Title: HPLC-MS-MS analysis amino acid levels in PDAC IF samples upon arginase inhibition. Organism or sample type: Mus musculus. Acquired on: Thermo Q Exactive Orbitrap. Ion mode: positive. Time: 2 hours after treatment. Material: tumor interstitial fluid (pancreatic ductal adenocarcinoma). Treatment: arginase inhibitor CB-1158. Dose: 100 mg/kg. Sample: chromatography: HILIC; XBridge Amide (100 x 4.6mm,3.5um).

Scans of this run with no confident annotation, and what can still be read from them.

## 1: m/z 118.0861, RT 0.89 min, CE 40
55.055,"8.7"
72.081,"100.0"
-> The ion is C5H12NO2+. Class: Carboxylic acids and derivatives. Confidence 1.00.
Peaks: m/z 55.055 C4H7+ loss of CH5NO2; m/z 72.081 C4H10N+ loss of CH2O2

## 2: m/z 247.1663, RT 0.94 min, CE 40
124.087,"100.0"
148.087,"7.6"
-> Ion formula probably C12H19N6+. Confidence 0.74.
Peaks: m/z 124.087 C6H10N3+ loss of C6H9N3; m/z 148.087 C8H10N3+ loss of C4H9N3

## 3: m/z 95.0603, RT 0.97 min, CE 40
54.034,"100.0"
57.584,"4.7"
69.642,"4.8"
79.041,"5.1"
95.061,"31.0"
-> The ion is C5H7N2+. Confidence 0.99.
Peaks: m/z 54.034 C3H4N+ loss of C2H3N; m/z 95.061 C5H7N2+ (precursor)
